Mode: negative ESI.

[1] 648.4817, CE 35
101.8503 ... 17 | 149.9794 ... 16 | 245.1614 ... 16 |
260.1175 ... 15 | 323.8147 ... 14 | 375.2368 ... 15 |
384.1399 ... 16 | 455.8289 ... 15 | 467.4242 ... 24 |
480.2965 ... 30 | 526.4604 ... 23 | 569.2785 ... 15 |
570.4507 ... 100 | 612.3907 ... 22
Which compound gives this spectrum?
Best ion formula, uncertain: C36H67NNaO7-. Another ion of the same compound would help confirm this. (p = 0.56). Retention 7.4 min.
Fragment ions: 149.9794 C4HNNaO4-; 480.2965 C24H43NNaO7-

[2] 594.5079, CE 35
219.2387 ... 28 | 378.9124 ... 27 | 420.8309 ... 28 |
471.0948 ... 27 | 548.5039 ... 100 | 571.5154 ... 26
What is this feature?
Best ion formula, uncertain: C36H68NO5-. Much of the strong signal is not assigned to this ion. Retention 7.4 min.

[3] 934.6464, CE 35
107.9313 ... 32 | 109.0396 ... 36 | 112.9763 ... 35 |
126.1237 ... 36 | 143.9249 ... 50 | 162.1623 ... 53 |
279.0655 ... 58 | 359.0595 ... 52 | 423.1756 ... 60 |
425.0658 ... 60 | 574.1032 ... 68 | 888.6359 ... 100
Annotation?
Best ion formula, uncertain: C53H93NO10P-. A better scan would help confirm this. Retention 7.4 min.

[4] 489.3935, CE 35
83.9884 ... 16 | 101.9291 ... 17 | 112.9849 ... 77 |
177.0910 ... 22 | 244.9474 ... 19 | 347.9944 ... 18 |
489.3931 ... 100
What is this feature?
Ion formula C31H53O4-; adduct and structure open. A better scan would help confirm this. Much of the strong signal is not assigned to this ion. Retention 7.4 min.

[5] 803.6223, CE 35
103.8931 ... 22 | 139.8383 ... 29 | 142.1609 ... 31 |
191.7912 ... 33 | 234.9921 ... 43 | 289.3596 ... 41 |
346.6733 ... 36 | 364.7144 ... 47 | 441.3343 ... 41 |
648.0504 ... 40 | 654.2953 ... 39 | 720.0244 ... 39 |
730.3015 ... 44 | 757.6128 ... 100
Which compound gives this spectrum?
Mass differences fit CH2O2 to 757.6128. No confident formula. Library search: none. Retention 7.4 min.

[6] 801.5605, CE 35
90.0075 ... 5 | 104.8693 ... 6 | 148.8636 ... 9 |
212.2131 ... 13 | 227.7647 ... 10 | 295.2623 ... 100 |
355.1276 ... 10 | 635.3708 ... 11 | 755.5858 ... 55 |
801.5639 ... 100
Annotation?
Best ion formula, uncertain: C44H82O10P-. A better scan would help confirm this. (p = 0.69). Retention 7.4 min.
Fragment ions: 295.2623 C19H35O2-; 801.5639 C44H82O10P- precursor

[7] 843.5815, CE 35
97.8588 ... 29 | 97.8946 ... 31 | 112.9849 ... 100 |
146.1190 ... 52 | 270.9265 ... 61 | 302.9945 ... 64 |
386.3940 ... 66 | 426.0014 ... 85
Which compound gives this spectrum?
Best ion formula, uncertain: C43H85N2NaO10P-. Another ion of the same compound would help confirm this. (p = 0.71). Retention 7.4 min.
Fragment ions: 112.9849 C2H2NaO4-; 146.1190 C7H16NO2-

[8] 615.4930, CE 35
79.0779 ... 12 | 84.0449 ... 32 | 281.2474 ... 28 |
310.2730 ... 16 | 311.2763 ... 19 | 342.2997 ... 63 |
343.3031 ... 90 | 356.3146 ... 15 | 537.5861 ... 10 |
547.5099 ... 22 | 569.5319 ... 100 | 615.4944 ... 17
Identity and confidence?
Best ion formula, uncertain: C37H68NaO5-. Another ion of the same compound would help confirm this. Much of the strong signal is not assigned to this ion. The spectrum may be mixed. Retention 7.4 min.

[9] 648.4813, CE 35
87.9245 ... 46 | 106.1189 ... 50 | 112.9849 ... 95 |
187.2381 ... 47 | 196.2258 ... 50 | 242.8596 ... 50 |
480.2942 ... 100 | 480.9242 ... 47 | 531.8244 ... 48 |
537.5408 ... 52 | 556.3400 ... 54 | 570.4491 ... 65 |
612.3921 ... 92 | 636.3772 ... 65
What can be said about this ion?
Best ion formula, uncertain: C36H67NNaO7-. Another ion of the same compound would help confirm this. Much of the strong signal is not assigned to this ion. The spectrum may be mixed. Retention 7.4 min.

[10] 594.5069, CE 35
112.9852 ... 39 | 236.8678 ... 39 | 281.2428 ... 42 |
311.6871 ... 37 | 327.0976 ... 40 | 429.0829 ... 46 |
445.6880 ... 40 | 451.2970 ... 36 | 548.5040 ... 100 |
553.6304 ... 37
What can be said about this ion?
Best ion formula, uncertain: C36H68NO5-. Much of the strong signal is not assigned to this ion. Retention 7.4 min.

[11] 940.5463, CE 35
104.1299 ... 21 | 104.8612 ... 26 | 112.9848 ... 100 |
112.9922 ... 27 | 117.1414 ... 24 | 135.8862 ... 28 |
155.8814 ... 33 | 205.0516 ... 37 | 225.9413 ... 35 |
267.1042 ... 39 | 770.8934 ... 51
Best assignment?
Best ion formula, uncertain: C52H78NO14-. A better scan would help confirm this. Much of the strong signal is not assigned to this ion. Retention 7.4 min.

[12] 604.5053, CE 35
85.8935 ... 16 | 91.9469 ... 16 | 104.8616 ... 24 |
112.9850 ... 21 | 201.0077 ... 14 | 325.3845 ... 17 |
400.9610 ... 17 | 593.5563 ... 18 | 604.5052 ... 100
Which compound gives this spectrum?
Reads as inorganic or metal-containing ion. (p = 0.65). Retention 7.5 min.

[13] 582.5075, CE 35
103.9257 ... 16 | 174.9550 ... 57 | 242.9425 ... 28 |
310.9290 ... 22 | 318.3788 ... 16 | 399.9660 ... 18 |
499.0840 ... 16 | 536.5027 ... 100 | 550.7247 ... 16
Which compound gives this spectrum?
Best ion formula, uncertain: C35H68NO5-. Much of the strong signal is not assigned to this ion. Retention 7.5 min.

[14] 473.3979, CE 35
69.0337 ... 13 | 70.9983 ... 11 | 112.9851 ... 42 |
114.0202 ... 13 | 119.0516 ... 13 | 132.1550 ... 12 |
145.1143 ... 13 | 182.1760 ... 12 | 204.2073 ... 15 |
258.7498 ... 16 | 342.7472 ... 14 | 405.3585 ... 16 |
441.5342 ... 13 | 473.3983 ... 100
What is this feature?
Best ion formula, uncertain: C31H53O3-. Another ion of the same compound would help confirm this. Much of the strong signal is not assigned to this ion. Retention 7.5 min.

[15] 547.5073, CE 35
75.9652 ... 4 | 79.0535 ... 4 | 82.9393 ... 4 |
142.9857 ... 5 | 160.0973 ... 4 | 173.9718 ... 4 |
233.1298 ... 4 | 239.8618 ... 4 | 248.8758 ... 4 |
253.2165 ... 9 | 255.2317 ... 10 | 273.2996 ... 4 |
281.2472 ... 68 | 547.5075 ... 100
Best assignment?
Tentative formulas, best first: C36H67O3-, score 0.77; C31H67N2O5-, score 0.17. The first would be C36H68O3 as [M-H]-. Under C36H67O3-: peaks explained: 281.2472 C18H33O2-, 255.2317 C16H31O2-, 253.2165 C16H29O2-, 79.0535 C6H7-. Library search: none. Retention 7.5 min.

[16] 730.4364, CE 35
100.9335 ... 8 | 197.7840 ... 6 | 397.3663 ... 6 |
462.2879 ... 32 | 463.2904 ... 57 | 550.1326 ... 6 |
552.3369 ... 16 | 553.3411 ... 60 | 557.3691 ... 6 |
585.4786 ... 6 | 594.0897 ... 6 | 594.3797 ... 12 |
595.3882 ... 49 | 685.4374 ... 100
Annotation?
Tentative formulas, best first: C37H64NO13-, score 0.28. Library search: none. Retention 7.5 min.

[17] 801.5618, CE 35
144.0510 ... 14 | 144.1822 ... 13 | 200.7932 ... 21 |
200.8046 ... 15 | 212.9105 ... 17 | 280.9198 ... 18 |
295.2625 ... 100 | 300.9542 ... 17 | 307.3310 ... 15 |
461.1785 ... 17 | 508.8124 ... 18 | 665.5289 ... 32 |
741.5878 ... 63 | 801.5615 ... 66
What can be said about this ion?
Best ion formula, uncertain: C44H82O10P-. A better scan would help confirm this. The spectrum may be mixed. Retention 7.5 min.

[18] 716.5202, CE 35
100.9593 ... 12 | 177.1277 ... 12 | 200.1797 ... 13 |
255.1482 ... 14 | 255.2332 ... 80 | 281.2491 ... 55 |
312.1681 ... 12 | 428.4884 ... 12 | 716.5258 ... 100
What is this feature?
Likely the lipid PE 34:1 (C39H76NO8P, [M-H]-). (p = 0.75). Retention 7.5 min.
Fragment ions: 177.1277 C12H17O-; 255.2332 C16H31O2-; 281.2491 C18H33O2-; 716.5258 C39H75NO8P- precursor

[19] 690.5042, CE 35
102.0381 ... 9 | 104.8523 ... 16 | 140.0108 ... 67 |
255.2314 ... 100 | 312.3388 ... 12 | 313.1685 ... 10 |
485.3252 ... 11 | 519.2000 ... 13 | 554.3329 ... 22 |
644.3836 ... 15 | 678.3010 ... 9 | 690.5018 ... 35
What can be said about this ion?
Likely formula C37H74NO8P ([M-H]-, ion C37H73NO8P-). Class: Glycerophospholipids. (p = 0.94) The spectrum may be mixed. Retention 7.5 min.
Fragment ions: 140.0108 C2H7NO4P-; 255.2314 C16H31O2-; 485.3252 C23H50O8P-; 690.5018 C37H73NO8P- precursor

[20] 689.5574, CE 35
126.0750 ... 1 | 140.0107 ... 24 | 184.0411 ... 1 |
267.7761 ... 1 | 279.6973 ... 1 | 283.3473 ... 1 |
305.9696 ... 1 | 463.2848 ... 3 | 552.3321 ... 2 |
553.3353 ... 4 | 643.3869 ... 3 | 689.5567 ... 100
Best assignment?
Likely the lipid PE-Cer 36:0;O2 (C38H79N2O6P, [M-H]-). (p = 0.81). Retention 7.5 min.
Fragment ions: 140.0107 C2H7NO4P-; 689.5567 C38H78N2O6P- precursor

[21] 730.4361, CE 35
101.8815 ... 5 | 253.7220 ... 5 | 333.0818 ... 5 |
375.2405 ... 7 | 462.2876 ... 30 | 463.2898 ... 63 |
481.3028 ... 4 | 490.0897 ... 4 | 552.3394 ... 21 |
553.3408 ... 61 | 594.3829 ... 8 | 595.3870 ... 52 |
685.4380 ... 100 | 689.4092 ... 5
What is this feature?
Tentative formulas, best first: C37H64NO13-, score 0.21. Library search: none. Retention 7.6 min.

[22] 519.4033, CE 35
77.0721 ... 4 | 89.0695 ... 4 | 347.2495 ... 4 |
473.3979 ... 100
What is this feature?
Best ion formula, uncertain: C32H55O5-. (p = 0.85). Retention 7.6 min.
Fragment ions: 473.3979 C31H53O3- (CH2O2 lost)

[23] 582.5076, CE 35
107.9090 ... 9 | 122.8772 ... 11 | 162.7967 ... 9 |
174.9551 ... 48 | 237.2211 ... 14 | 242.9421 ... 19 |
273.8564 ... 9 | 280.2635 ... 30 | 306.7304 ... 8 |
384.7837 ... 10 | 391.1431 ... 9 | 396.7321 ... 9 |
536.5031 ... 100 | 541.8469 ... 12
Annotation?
Ion formula C35H68NO5-; adduct and structure open. Class: Sphingolipids. A better scan would help confirm this. (p = 0.98). Retention 7.6 min.
Fragment ions: 237.2211 C16H29O-; 280.2635 C18H34NO-; 536.5031 C34H66NO3- (CH2O2 lost)

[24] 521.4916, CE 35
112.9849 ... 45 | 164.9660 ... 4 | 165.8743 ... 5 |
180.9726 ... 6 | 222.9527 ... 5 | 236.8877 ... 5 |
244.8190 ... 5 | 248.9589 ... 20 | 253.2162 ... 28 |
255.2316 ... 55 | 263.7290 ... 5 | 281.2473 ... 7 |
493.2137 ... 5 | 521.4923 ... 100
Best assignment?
Likely formula C34H66O3 ([M-H]-, ion C34H65O3-). A better scan would help confirm this. (p = 0.91). Retention 7.6 min.
Structure candidates for C34H66O3 [M-H]-, most likely first: [(Z,12R)-12-hydroxyoctadec-9-enyl] hexadecanoate, CCCCCCCCCCCCCCCC(=O)OCCCCCCCCC=CCC(O)CCCCCC 0.18; 16-hydroxyhexadecyl (Z)-octadec-9-enoate, CCCCCCCCC=CCCCCCCCC(=O)OCCCCCCCCCCCCCCCCO 0.09; 18-hydroxyoctadecyl (Z)-hexadec-9-enoate, CCCCCCC=CCCCCCCCC(=O)OCCCCCCCCCCCCCCCCCCO 0.07; hexadecyl (Z,12R)-12-hydroxyoctadec-9-enoate, CCCCCCCCCCCCCCCCOC(=O)CCCCCCCC=CCC(O)CCCCCC 0.05; something else 0.61
Fragment ions: 253.2162 C16H29O2-; 255.2316 C16H31O2-; 281.2473 C18H33O2-; 521.4923 C34H65O3- precursor

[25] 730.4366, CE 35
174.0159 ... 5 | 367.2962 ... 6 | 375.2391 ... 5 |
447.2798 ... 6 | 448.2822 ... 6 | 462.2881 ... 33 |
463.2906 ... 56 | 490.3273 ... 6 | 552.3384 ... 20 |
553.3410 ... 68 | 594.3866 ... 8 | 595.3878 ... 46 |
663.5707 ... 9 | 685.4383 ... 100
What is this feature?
Tentative formulas, best first: C37H64NO13-, score 0.21. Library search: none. Retention 7.6 min.

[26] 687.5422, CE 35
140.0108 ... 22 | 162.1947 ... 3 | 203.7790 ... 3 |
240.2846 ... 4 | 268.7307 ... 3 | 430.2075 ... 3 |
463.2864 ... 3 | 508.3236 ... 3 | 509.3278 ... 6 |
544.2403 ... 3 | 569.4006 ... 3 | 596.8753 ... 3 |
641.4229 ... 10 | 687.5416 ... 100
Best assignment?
Likely the lipid PE-Cer 36:1;O2 (C38H77N2O6P, [M-H]-). Retention 7.6 min.

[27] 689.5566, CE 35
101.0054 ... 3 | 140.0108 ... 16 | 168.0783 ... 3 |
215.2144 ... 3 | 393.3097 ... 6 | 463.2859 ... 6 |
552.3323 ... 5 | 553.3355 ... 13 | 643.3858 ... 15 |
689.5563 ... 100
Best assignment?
Likely the lipid PE-Cer 36:0;O2 (C38H79N2O6P, [M-H]-). Retention 7.6 min.

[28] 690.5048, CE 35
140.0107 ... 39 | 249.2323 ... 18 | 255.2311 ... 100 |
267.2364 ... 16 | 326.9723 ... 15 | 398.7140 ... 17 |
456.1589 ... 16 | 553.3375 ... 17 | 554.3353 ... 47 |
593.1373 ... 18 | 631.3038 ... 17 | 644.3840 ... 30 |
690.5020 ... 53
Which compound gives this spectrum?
Ion formula C37H73NO8P-; adduct and structure open. A better scan would help confirm this. The spectrum may be mixed. Retention 7.6 min.

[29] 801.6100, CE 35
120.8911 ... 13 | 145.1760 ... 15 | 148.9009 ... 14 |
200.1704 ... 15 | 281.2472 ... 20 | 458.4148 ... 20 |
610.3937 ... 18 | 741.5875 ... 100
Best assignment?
Tentatively the lipid PE-Cer 40:2;O2 (C42H83N2O6P, [M+CH3COO]-). A better scan would help confirm this. (p = 0.66). Retention 7.6 min.
Fragment ions: 281.2472 C18H33O2-; 741.5875 C42H82N2O6P- (C2H4O2 lost)

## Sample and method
Source: Homo sapiens
Instrument: Obitrap ID-X Tribrid
Material: tibial bone
Clinical group: deceased body donor
Time: 219 days post-mortem
Decomposition stage: Skeletonised
Method: HILIC, negative ESI, metabolomics
Title: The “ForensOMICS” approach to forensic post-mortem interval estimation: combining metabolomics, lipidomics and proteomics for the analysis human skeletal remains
